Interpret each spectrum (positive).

{"id": "S1", "charge": "1+", "pepmass": 660.4233, "peakList": {"184.0732": [100, "C5H15NO4P+"], "185.0768": 2, "660.4150": [3, "precursor"]}}
Annotation: Tentatively the lipid PS 28:1 (C34H64NO10P, [M+H-H2O]+). A better scan would help confirm this. Estimated probability 0.66. Elutes at 3.2 min. Collision energy 30.

{"id": "S2", "pepmass": 618.3760, "peakList": {"88.1120": [4, "C5H14N+"], "166.1953": 2, "184.0520": 4, "184.0732": [100, "C5H15NO4P+"]}}
Annotation: Ion formula probably C31H57NO9P+. Class: Glycerophospholipids. Estimated probability 0.63. Elutes at 3.2 min. Collision energy 30.

{"id": "S3", "pepmass": 288.1804, "peakList": {"60.0357": 15, "88.0754": [34, "C4H10NO+"], "99.0445": [17, "C5H7O2+ loss of C9H19NO3"], "106.0860": [100, "C4H12NO2+ loss of C10H14O3"], "195.0542": 15, "218.2487": 15, "227.2001": 24}}
Annotation: Composition C14H26NO5+; not identified further. A better scan would help confirm this. Estimated probability 0.96. The spectrum may be mixed. Elutes at 3.2 min. Collision energy 30.

{"id": "S4", "charge": "1+", "pepmass": 670.4078, "peakList": {"86.0963": [5, "C5H12N+"], "184.0731": [100, "C5H15NO4P+"], "670.4147": [7, "precursor"]}}
Annotation: Ion formula probably C35H61NO9P+. Estimated probability 0.71. Elutes at 3.2 min. Collision energy 30.

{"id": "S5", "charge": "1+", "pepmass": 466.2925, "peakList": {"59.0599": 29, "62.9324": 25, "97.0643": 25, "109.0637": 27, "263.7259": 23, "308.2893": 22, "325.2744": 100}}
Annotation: Ion formula probably C22H45NO7P+. The spectrum may be mixed. Elutes at 3.1 min. Collision energy 30.

{"id": "S6", "pepmass": 376.2328, "peakList": {"83.8972": 51, "88.1118": [79, "C5H14N+"], "97.0643": [69, "C6H9O+"], "99.0437": [87, "C5H7O2+"], "113.0601": [100, "C6H9O2+"], "123.0807": [64, "C8H11O+"], "196.9087": 46}}
Annotation: Ion formula probably C18H34NO7+. Estimated probability 0.67. Elutes at 3.1 min. Collision energy 30.

{"id": "S7", "pepmass": 644.3922, "peakList": {"68.9391": 3, "89.0596": 5, "133.0863": 6, "184.0732": [100, "C5H15NO4P+"], "200.7989": 3, "461.3158": 4, "497.6660": 4, "537.1229": 3, "585.3182": 4, "644.3857": [3, "precursor"]}}
Annotation: Ion formula probably C33H59NO9P+. Another ion of the same compound would help confirm this. Estimated probability 0.66. Elutes at 3.2 min. Collision energy 30.

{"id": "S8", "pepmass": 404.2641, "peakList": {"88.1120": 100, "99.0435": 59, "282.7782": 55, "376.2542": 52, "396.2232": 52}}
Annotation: Ion formula probably C20H38NO7+. Much of the strong signal is not assigned to this ion. The spectrum may be mixed. Elutes at 3.2 min. Collision energy 30.

{"id": "S9", "pepmass": 402.2486, "peakList": {"88.1119": [22, "C5H14N+"], "133.8364": 13, "230.1546": 11, "283.2632": [100, "C18H35O2+ loss of C2HNO5"], "334.3798": 11}}
Annotation: Ion formula probably C20H36NO7+. Another ion of the same compound would help confirm this. Estimated probability 0.65. The spectrum may be mixed. Elutes at 3.2 min. Collision energy 30.

{"id": "S10", "pepmass": 316.1754, "peakList": {"74.0602": [69, "C3H8NO+"], "102.0914": [73, "C5H12NO+"], "111.0438": [100, "C6H7O2+"], "123.1162": [47, "C9H15+ loss of C6H11NO6"], "134.0274": 38, "216.1238": 55}}
Annotation: Ion formula probably C15H26NO6+. Estimated probability 0.81. The spectrum may be mixed. Elutes at 3.2 min. Collision energy 30.

{"id": "S11", "pepmass": 302.1961, "peakList": {"65.0135": 55, "97.0654": [61, "C6H9O+"], "99.0437": [100, "C5H7O2+"], "249.1587": 46}}
Annotation: Ion formula probably C15H28NO5+. Estimated probability 0.85. Elutes at 3.2 min. Collision energy 30.

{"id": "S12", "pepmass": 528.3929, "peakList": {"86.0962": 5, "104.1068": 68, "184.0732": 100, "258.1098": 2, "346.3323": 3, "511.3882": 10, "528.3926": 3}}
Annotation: Fragments with one fitting formula: 104.1068 C5H14NO+, 86.0962 C5H12N+. Often a marker: 104.1068 (choline); isomers are possible. Elutes at 3.2 min. Collision energy 30.

{"id": "S13", "pepmass": 288.2532, "peakList": {"69.0697": [22, "C5H9+"], "88.0756": [53, "C4H10NO+"], "106.0861": [100, "C4H12NO2+ loss of C12H22O"], "227.2009": [27, "C14H27O2+ loss of C2H7NO"], "270.2787": 35, "288.2525": [25, "precursor"]}}
Annotation: Likely Lauryl diethanolamide, CCCCCCCCCCCC(=O)N(CCO)CCO or a close isomer (C16H33NO3, [M+H]+). Estimated probability 0.80. The spectrum may be mixed. Elutes at 3.1 min. Collision energy 30.
Chance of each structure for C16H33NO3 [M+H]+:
Lauryl diethanolamide, CCCCCCCCCCCC(=O)N(CCO)CCO (0.49)
other (0.51)

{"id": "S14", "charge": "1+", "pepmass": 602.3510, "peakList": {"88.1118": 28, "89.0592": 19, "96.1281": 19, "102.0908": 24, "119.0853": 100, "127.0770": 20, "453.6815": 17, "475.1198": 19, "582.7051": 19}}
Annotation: Fragments with one fitting formula: 119.0853 C9H11+, 102.0908 C5H12NO+, 89.0592 C4H9O2+, 88.1118 C5H14N+. Often a marker: 89.0592 (polyethylene glycol unit); isomers are possible. Ranked ion formulas (unconfirmed): C34H52NO6S+ (53% of fragment height). Elutes at 3.2 min. Collision energy 30.

{"id": "S15", "charge": "1+", "pepmass": 708.4231, "peakList": {"86.0961": 3, "184.0730": [100, "C5H15NO4P+"], "708.4286": [3, "precursor"]}}
Annotation: Tentatively the lipid PS O-32:7 (C38H62NO9P, [M+H]+). Estimated probability 0.63. Elutes at 3.1 min. Collision energy 30.

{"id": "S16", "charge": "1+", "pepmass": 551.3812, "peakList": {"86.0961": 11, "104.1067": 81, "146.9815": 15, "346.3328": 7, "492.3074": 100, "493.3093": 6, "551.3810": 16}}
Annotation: Losses from the precursor: C3H9N to 492.3074. Fragments with one fitting formula: 104.1067 C5H14NO+, 86.0961 C5H12N+. Often a marker: 104.1067 (choline); isomers are possible. Elutes at 3.2 min. Collision energy 30.

{"id": "S17", "charge": "1+", "pepmass": 512.4155, "peakList": {"89.0595": [74, "C4H9O2+"], "133.0857": [100, "C6H13O3+"], "177.1125": [31, "C8H17O4+"], "249.0734": 17, "270.1565": 19}}
Annotation: [M+NH4]+ of C26H54O8; a weak lead is Dodecylheptaglycol, CCCCCCCCCCCCOCCOCCOCCOCCOCCOCCOCCO or something close to it. Estimated probability 0.51. Elutes at 3.2 min. Collision energy 30.
Chance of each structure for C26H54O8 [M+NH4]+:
Dodecylheptaglycol, CCCCCCCCCCCCOCCOCCOCCOCCOCCOCCOCCO (0.37)
other (0.63)

{"id": "S18", "charge": "1+", "pepmass": 594.3756, "peakList": {"184.0730": [100, "C5H15NO4P+"], "196.7999": 2, "453.3205": [4, "C26H45O6+ loss of C3H12NO3P"], "594.3801": [4, "precursor"]}}
Annotation: Probably PC 21:1;O, C29H56NO9P, as [M+H]+. Estimated probability 0.82. Elutes at 3.2 min. Collision energy 30.

{"id": "S19", "charge": "1+", "pepmass": 664.4183, "peakList": {"88.1118": 2, "156.1458": 2, "172.1432": 2, "184.0522": 4, "184.0730": [100, "C5H15NO4P+"], "185.0769": 3}}
Annotation: Ion formula probably C33H63NO10P+. Another ion of the same compound would help confirm this. Estimated probability 0.72. Elutes at 3.1 min. Collision energy 30.

{"id": "S20", "charge": "1+", "pepmass": 606.3762, "peakList": {"86.0966": 4, "184.0732": [100, "C5H15NO4P+"], "606.3752": [6, "precursor"]}}
Annotation: Tentatively the lipid PC 22:2;O (C30H56NO9P, [M+H]+). Estimated probability 0.56. Elutes at 3.2 min. Collision energy 30.

{"id": "S21", "charge": "1+", "pepmass": 378.2122, "peakList": {"57.0334": [68, "C3H5O+"], "73.0645": [55, "C4H9O+"], "85.0643": [45, "C5H9O+"], "89.0594": [55, "C4H9O2+"], "97.0644": [100, "C6H9O+"], "99.0439": [94, "C5H7O2+"], "101.0596": [47, "C5H9O2+"], "131.0703": [48, "C6H11O3+"]}}
Annotation: Likely formula C17H28O8 ([M+NH4]+, ion C17H32NO8+). A better scan would help confirm this. Estimated probability 0.77. Elutes at 3.2 min. Collision energy 30.

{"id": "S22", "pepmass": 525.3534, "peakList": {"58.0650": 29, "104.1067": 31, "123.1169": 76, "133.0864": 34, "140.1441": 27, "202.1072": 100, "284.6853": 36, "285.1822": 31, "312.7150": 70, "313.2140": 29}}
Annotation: Fragments with one fitting formula: 123.1169 C9H15+, 104.1067 C5H14NO+, 58.0650 C3H8N+. Often a marker: 104.1067 (choline); isomers are possible. The spectrum may be mixed. Elutes at 3.2 min. Collision energy 30.

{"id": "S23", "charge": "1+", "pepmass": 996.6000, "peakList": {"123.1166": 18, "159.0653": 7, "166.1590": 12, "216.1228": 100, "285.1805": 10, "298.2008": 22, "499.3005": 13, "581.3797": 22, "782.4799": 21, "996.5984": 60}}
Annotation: Fragments with one fitting formula: 166.1590 C11H20N+, 159.0653 C7H11O4+, 123.1166 C9H15+. Elutes at 3.1 min. Collision energy 30.

{"id": "S24", "pepmass": 658.4076, "peakList": {"89.0594": 9, "133.0859": 7, "177.1129": 3, "184.0730": [100, "C5H15NO4P+"], "579.6961": 2}}
Annotation: Tentatively the lipid PS O-28:4 (C34H60NO9P, [M+H]+). Estimated probability 0.57. Elutes at 3.1 min. Collision energy 30.

{"id": "S25", "charge": "1+", "pepmass": 646.4081, "peakList": {"86.0965": 4, "184.0731": [100, "C5H15NO4P+"], "646.4039": [7, "precursor"]}}
Annotation: Ion formula probably C33H61NO9P+. Elutes at 3.2 min. Collision energy 30.

{"id": "S26", "pepmass": 334.2221, "peakList": {"59.0490": [29, "C3H7O+"], "88.1026": 23, "97.0646": [100, "C6H9O+"], "101.0596": [49, "C5H9O2+"], "109.0653": [27, "C7H9O+"], "111.0804": [38, "C7H11O+"], "113.0596": [67, "C6H9O2+"], "115.0753": [37, "C6H11O2+"], "123.0802": [25, "C8H11O+"], "169.0861": [32, "C9H13O3+ loss of C7H19NO3"]}}
Annotation: Likely formula C16H28O6 ([M+NH4]+, ion C16H32NO6+). Estimated probability 0.75. The spectrum may be mixed. Elutes at 3.1 min. Collision energy 30.

{"id": "S27", "charge": "1+", "pepmass": 676.4181, "peakList": {"86.0964": 3, "184.0732": [100, "C5H15NO4P+"], "185.0767": 2, "676.4207": [5, "precursor"]}}
Annotation: Probably PC 26:3;O2, C34H62NO10P, as [M+H]+. Estimated probability 0.87. Elutes at 3.2 min. Collision energy 30.

{"id": "S28", "charge": "1+", "pepmass": 392.2279, "peakList": {"88.1121": [79, "C5H14N+"], "97.0647": [46, "C6H9O+"], "99.0434": [70, "C5H7O2+"], "101.0592": [37, "C5H9O2+"], "113.0591": [45, "C6H9O2+"], "149.0238": [100, "C8H5O3+"], "150.0266": 32, "253.1329": 36}}
Annotation: Ion formula probably C18H34NO8+. A better scan would help confirm this. Estimated probability 0.79. Elutes at 3.2 min. Collision energy 30.

{"id": "S29", "pepmass": 648.3865, "peakList": {"86.0962": [4, "C5H12N+"], "184.0731": [100, "C5H15NO4P+"], "185.0757": 3, "648.3945": 3}}
Annotation: Tentatively the lipid PC 24:3;O2 (C32H58NO10P, [M+H]+). Estimated probability 0.57. Elutes at 3.1 min. Collision energy 30.

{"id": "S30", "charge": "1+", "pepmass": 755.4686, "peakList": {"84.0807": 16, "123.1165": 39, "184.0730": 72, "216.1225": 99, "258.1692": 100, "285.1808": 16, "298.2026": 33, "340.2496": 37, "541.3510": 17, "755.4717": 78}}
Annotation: Fragments with one fitting formula: 123.1165 C9H15+, 84.0807 C5H10N+. Often a marker: 84.0807 (lysine or pipecolate immonium); isomers are possible. Elutes at 3.2 min. Collision energy 30.

{"id": "S31", "charge": "1+", "pepmass": 866.5178, "peakList": {"184.0731": [100, "C5H15NO4P+"], "185.0766": 3, "866.5117": [4, "precursor"]}}
Annotation: Ion formula probably C46H77NO12P+. Estimated probability 0.62. Elutes at 3.2 min. Collision energy 30.
Chance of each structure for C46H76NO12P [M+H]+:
CCC=CCC(O)C=CC=CC=CC=CC(O)C(O)CCCC(=O)OCC(COP(=O)([O-])OCC[N+](C)(C)C)OC(=O)CCCCCCCCc1oc(CCC)c(C)c1C (0.22)
CCC=CCC(O)C=CC=CC=CC=CC(O)C(O)CCCC(=O)OC(COC(=O)CCCCCCCCc1oc(CCC)c(C)c1C)COP(=O)([O-])OCC[N+](C)(C)C (0.20)
other (0.58)

{"id": "S32", "charge": "1+", "pepmass": 290.1599, "peakList": {"77.0253": [17, "C5H3N+•"], "127.0748": [30, "C7H11O2+ loss of C6H13NO4"], "166.2102": 18, "169.0851": [100, "C9H13O3+ loss of C4H11NO3"], "227.1284": 24}}
Annotation: Ion formula probably C13H24NO6+. Estimated probability 0.59. Elutes at 3.2 min. Collision energy 30.
Chance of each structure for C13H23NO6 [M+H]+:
diethyl 2-[(2S)-4-methyl-1-nitropentan-2-yl]propanedioate, CCOC(=O)C(C(=O)OCC)C(CC(C)C)C[N+](=O)[O-] (0.37)
other (0.63)

{"id": "S33", "pepmass": 390.2486, "peakList": {"74.0964": [60, "C4H12N+"], "88.1122": [100, "C5H14N+"], "123.1170": [86, "C9H15+"], "149.0235": [75, "C8H5O3+"], "169.0879": [81, "C12H11N+•"], "186.9868": 65, "194.8845": 63, "202.1046": 69}}
Annotation: Ion formula probably C19H36NO7+. A better scan would help confirm this. Estimated probability 0.73. The spectrum may be mixed. Elutes at 3.2 min. Collision energy 30.

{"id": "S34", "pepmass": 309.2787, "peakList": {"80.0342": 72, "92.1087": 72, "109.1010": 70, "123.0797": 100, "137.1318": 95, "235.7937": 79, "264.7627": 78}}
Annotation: Composition C20H37O2+; not identified further. The spectrum may be mixed. Elutes at 3.2 min. Collision energy 30.

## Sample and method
Sample origin: Caenorhabditis elegans
Mass spectrometer: Thermo Orbitrap ID-X Tribrid
Time: day 1 adult
Material: whole worms (day 1 adults)
Medium: NGM plates with OP50, 51 mM NaCl
Method: positive mode lipidomics, C18
Genotype: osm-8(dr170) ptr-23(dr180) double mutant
This injection: sample source: C.Elegans tissue
Dataset: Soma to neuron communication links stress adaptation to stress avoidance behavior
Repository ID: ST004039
